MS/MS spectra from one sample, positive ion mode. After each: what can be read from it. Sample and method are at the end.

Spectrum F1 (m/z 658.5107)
++++ (> 50 %): 89.060 [C4H9O2+] 133.086 [C6H13O3+] | ++ (4–15 %): 59.050 [C3H7O+] 87.044 [C4H7O2+] 177.112 [C8H17O4+] 459.282 [C20H43O11+] | + (≤ 4 %): 107.070 131.070
Call: C33H72NO11+; most likely C33H68O11 as [M+NH4]+. No structure assigned. Class: Organooxygen compounds. Confidence 0.78. Eluted at 7.3 min.
Chance of each structure for C33H68O11 [M+NH4]+: 23% C13-Alcohol-10-ethoxylate, CCCCCCCCCCCCCOCCOCCOCCOCCOCCOCCOCCOCCOCCOCCO; 20% CCCCCCCCCCCC(C)OCCOCCOCCOCCOCCOCCOCCOCCOCCOCCO; 5% CC(C)CCCCCCCCCCOCCOCCOCCOCCOCCOCCOCCOCCOCCOCCO; 52% none of these

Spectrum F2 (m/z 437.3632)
++++ (> 50 %): 113.000 123.044 [C7H7O2+] 169.026 419.352 [C27H47O3+] | +++ (15–50 %): 69.070 [C5H9+] 83.086 [C6H11+] 95.086 [C7H11+] 97.101 [C7H13+] | ++ (4–15 %): 57.034 [C3H5O+] 163.075 [C10H11O2+]
Call: C27H49O4+; most likely C27H48O4 as [M+H]+. No structure assigned. Confidence 0.82. Eluted at 7.3 min.
Chance of each structure for C27H48O4 [M+H]+: 9% OCCCCCCCCCCCCCCCCCCCC(O)Cc1cc(O)cc(O)c1 (in silico); 4% CCCCCCCCC(O)C(O)CCCCCCCCCCCc1cc(O)cc(O)c1 (in silico); 87% none of these

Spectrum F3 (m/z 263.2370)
++++ (> 50 %): 67.055 [C5H7+] 81.070 [C6H9+] 95.086 [C7H11+] 263.237 [C18H31O+ (precursor)] | +++ (15–50 %): 69.070 [C5H9+] 93.070 [C7H9+] 109.101 [C8H13+] 121.101 [C9H13+] 123.117 [C9H15+] 245.227 [C18H29+]
Call: The ion is C18H31O+. Class: Fatty Acyls. Confidence 1.00. Eluted at 7.3 min.

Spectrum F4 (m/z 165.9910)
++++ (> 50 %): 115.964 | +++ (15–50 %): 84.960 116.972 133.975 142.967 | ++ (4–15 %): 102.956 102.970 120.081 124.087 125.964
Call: Likely inorganic or metal-containing ion. Confidence 0.80. Eluted at 7.3 min.

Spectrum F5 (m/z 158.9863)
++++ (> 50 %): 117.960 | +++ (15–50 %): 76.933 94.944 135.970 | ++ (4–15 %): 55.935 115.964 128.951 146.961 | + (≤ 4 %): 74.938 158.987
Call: Likely inorganic or metal-containing ion. Confidence 0.80. Eluted at 7.3 min.

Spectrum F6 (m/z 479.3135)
++++ (> 50 %): 479.314 [C29H44NaO4+ (precursor)] | ++ (4–15 %): 327.193 [C19H28NaO3+] 395.258 [C26H35O3+] | + (≤ 4 %): 86.097 123.117 [C9H15+] 126.022 308.330 315.230 [C19H32NaO2+] 320.026 335.899
Call: Tentative composition C29H44NaO4+. A better scan would help confirm this. Confidence 0.84. Eluted at 7.3 min.

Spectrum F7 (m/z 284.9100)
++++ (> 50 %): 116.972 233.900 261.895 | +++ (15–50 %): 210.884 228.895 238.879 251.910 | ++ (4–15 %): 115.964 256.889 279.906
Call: Likely inorganic or metal-containing ion. Confidence 0.80. Eluted at 7.3 min.

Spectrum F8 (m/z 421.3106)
++++ (> 50 %): 89.060 165.091 [C10H13O2+] | +++ (15–50 %): 95.086 [C7H11+] 123.044 [C7H7O2+] 133.086 155.010 | ++ (4–15 %): 201.164 [C15H21+] 205.123 [C13H17O2+] 239.149 421.315 [C29H41O2+ (precursor)]
Call: Tentative composition C29H41O2+. A better scan would help confirm this. Confidence 0.89. Eluted at 7.3 min.
Chance of each structure: 16% CC(C)=CCCC(C)=CC=CC(C)=CC=CC1(C)CCc2c(C)c(O)c(C)c(C)c2O1 as [M+H]+; 6% COc1cc(C)c(OC)c(CC=C(C)CC(O)C=C(C)CCC=C(C)C(O)CC=C(C)C)c1 as [M+H-2H2O]+ (in silico); 78% none of these

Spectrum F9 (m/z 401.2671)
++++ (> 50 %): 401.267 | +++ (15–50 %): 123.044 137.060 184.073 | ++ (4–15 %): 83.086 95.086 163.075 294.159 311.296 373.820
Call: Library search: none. Candidate ion formulas, none certain: C25H37O4+, score 0.25; C23H38NaO4+, score 0.20. Low-mass fragments fit 137.060 C8H9O2+, 123.044 C7H7O2+, 95.086 C7H11+, 83.086 C6H11+. Eluted at 7.3 min.

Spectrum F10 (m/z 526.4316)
++++ (> 50 %): 89.060 133.086 | +++ (15–50 %): 88.039 177.112 327.201 [C14H31O8+] 341.305 | ++ (4–15 %): 104.107 106.050 155.011 184.074 [C9H12O4+•]
Call: Tentative composition C27H60NO8+. Confidence 0.80. Eluted at 7.4 min.

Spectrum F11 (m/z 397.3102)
++++ (> 50 %): 123.044 [C7H7O2+] 397.310 [C27H41O2+ (precursor)] | +++ (15–50 %): 95.085 [C7H11+] 107.085 [C8H11+] 113.000 121.101 [C9H13+] 133.101 [C10H13+] 135.117 [C10H15+] | ++ (4–15 %): 105.070 [C8H9+] 169.026
Call: Tentative composition C27H41O2+. Confidence 0.59. Eluted at 7.4 min.

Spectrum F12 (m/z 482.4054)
++++ (> 50 %): 89.060 133.086 | +++ (15–50 %): 177.112 283.175 [C12H27O7+] | + (≤ 4 %): 107.070 195.123 239.149 284.179 341.305
Call: C25H56NO7+; most likely C25H52O7 as [M+NH4]+. No structure assigned. Class: Organooxygen compounds. Confidence 0.89. Eluted at 7.4 min.
Chance of each structure for C25H52O7 [M+NH4]+: 27% CCCCCCCCCCCCCOCCOCCOCCOCCOCCOCCO; 8% CCCCCCCCCCCC(C)OCCOCCOCCOCCOCCOCCO (in silico); 65% none of these

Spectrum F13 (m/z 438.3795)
++++ (> 50 %): 89.060 133.086 239.149 [C10H23O6+] | ++ (4–15 %): 69.070 [C5H9+] 113.000 123.044 [C7H7O2+] 151.096 [C6H15O4+] 177.112 319.195 337.205
Call: C23H52NO6+; most likely C23H48O6 as [M+NH4]+. No structure assigned. Class: Organooxygen compounds. Confidence 0.88. Eluted at 7.4 min.
Chance of each structure for C23H48O6 [M+NH4]+: 13% 2-[2-[2-[2-(2-tridecoxyethoxy)ethoxy]ethoxy]ethoxy]ethanol, CCCCCCCCCCCCCOCCOCCOCCOCCOCCO; 8% CCCCCCCCCCCC(C)OCCOCCOCCOCCOCCO (in silico); 3% CCCCCCCC(CCCCC)OCCOCCOCCOCCOCCO; 76% none of these

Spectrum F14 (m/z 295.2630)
++++ (> 50 %): 69.070 [C5H9+] 81.070 [C6H9+] 83.086 [C6H11+] 95.086 [C7H11+] 97.101 [C7H13+] 109.101 [C8H13+] 135.117 [C10H15+] 245.226 [C18H29+] 263.237 [C18H31O+] | +++ (15–50 %): 149.133 [C11H17+]
Call: A weak lead: FA 18:1;O methyl ester, C19H36O3, [M+H-H2O]+. Confidence 0.66. Eluted at 7.4 min.

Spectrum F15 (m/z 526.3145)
++++ (> 50 %): 88.039 [C3H6NO2+] 341.306 [C21H41O3+] | +++ (15–50 %): 89.060 [C4H9O2+] 104.107 [C5H14NO+] 106.050 [C3H8NO3+] 133.086 [C6H13O3+] 155.011 [C3H8O5P+] 184.074 [C5H15NO4P+] | ++ (4–15 %): 71.086 [C5H11+] 98.984 [H4O4P+]
Call: A weak lead: LPS 18:0, C24H48NO9P, [M+H]+. Confidence 0.91. Eluted at 7.4 min.

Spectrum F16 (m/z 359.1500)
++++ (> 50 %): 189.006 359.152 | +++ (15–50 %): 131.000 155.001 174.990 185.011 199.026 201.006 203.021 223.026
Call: Likely metal adduct ion. Confidence 0.81. Eluted at 7.4 min.

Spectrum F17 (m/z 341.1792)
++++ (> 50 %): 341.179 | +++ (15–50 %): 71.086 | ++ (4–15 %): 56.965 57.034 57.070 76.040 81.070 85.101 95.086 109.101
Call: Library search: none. No confident formula. Low-mass fragments fit 109.101 C8H13+, 95.086 C7H11+, 85.101 C6H13+, 81.070 C6H9+, 76.040 C2H6NO2+, 71.086 C5H11+, 57.070 C4H9+, 57.034 C3H5O+. Eluted at 7.4 min.

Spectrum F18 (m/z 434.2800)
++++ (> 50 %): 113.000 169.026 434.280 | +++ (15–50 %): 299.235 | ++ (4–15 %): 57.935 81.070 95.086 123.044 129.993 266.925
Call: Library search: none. No confident formula. Low-mass fragments fit 123.044 C7H7O2+, 95.086 C7H11+, 81.070 C6H9+. Eluted at 7.4 min.

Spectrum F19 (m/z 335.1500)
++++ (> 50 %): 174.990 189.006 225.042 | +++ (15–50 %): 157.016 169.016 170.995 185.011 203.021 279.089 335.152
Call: Reads as nickel adduct ion (NiC16H27N3O+). Confidence 0.84. Eluted at 7.4 min.

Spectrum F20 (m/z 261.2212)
++++ (> 50 %): 243.211 [C18H27+] 261.221 [C18H29O+ (precursor)] | +++ (15–50 %): 81.070 [C6H9+] 93.070 [C7H9+] 95.086 [C7H11+] 107.086 [C8H11+] 121.101 [C9H13+] 135.117 [C10H15+] 145.102 [C11H13+] 149.133 [C11H17+]
Call: A weak lead: FA 18:3, C18H30O2, [M+H-H2O]+. Confidence 0.54. Eluted at 7.5 min.

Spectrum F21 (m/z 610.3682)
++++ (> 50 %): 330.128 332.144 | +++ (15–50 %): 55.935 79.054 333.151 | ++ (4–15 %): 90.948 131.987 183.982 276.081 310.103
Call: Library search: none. No confident formula. Low-mass fragments fit 79.054 C6H7+. Eluted at 7.5 min.

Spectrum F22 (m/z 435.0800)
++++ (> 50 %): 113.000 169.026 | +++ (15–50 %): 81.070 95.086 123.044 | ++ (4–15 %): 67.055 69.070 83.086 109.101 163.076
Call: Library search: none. Candidate ion formulas, none certain: C20H16N2NaO8+, score 0.43. Low-mass fragments fit 123.044 C7H7O2+, 109.101 C8H13+, 95.086 C7H11+, 83.086 C6H11+, 81.070 C6H9+, 69.070 C5H9+, 67.055 C5H7+. Eluted at 7.5 min.

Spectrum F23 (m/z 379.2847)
++++ (> 50 %): 123.044 [C7H7O2+] | +++ (15–50 %): 287.237 [C20H31O+] 347.259 [C22H35O3+] 379.286 [C23H39O4+ (precursor)] | ++ (4–15 %): 57.070 [C4H9+] 95.086 [C7H11+] 121.101 [C9H13+] 171.117 [C13H15+] 269.226 [C20H29+] 361.312
Call: Tentative composition C23H39O4+. Confidence 0.56. Eluted at 7.5 min.

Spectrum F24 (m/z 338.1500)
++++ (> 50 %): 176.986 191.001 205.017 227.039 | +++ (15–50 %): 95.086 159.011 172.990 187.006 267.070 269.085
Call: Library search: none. No confident formula. Low-mass fragments fit 95.086 C7H11+. Eluted at 7.5 min.

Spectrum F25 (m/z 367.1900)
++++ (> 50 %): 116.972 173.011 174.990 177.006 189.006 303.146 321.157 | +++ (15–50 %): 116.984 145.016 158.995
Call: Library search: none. No confident formula. Eluted at 7.5 min.

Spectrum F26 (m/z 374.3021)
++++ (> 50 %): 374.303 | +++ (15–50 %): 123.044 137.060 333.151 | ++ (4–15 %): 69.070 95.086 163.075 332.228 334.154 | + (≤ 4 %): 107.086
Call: Tentative composition C22H41NNaO2+. This ion alone may not settle the call. Eluted at 7.5 min.

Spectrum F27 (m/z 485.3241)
++++ (> 50 %): 187.037 [C9H8NaO3+] 321.276 [C19H38NaO2+] 485.323 [C28H46NaO5+ (precursor)] | ++ (4–15 %): 322.280 | + (≤ 4 %): 188.041 335.195 472.813
Call: Tentative composition C28H46NaO5+. Confidence 0.63. Eluted at 7.5 min.

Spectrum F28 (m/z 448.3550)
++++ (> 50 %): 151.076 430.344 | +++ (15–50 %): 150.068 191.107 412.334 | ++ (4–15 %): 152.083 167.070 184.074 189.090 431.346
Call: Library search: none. Candidate ion formulas, none certain: C24H51NO4P+, score 0.40; C26H46N3O3+, score 0.13. Losses from the precursor: H2O to 430.344, 2 H2O to 412.334. Eluted at 7.5 min.

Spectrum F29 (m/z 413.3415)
++++ (> 50 %): 151.075 [C9H11O2+] | +++ (15–50 %): 161.097 [C11H13O+] 165.091 [C10H13O2+] 175.112 [C12H15O+] 189.128 [C13H17O+] 191.106 [C12H15O2+] 205.122 [C13H17O2+] 413.341 [C28H45O2+ (precursor)] | ++ (4–15 %): 109.102 [C8H13+] 135.080 [C9H11O+]
Call: [M+H]+ of C28H44O2; a weak lead is CC(C)=CCCC(C)CCCC(C)=CCCC1(C)CCc2cc(O)c(C)c(C)c2O1 or something close to it. Class: Prenol lipids. Confidence 0.51. Eluted at 7.5 min.
Chance of each structure for C28H44O2 [M+H]+: 36% CC(C)=CCCC(C)CCCC(C)=CCCC1(C)CCc2cc(O)c(C)c(C)c2O1; 21% CC(=CCCC1(C)CCc2c(C)c(O)cc(C)c2O1)CCC=C(C)CCCC(C)C; 5% C=CC(C(C)CCC=C(C)CCCC(C)C)C1(C)CCc2c(C)c(O)cc(C)c2O1; 38% none of these

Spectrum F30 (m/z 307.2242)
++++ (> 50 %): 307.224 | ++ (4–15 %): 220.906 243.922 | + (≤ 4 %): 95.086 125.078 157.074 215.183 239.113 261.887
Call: Tentative composition C17H32NaO3+. This ion alone may not settle the call. Eluted at 7.5 min.

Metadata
Sample origin: Mus musculus
Mass spectrometer: Q Exactive
Study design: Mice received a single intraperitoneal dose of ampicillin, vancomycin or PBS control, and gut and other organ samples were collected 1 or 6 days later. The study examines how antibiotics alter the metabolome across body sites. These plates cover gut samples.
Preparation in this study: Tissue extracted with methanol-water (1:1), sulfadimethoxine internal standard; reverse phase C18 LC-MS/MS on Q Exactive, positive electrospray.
Extract: methanol-water (1:1)
Material: colon
Method: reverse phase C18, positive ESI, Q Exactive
Dataset: ABX 3D Mouse Plates 1-16
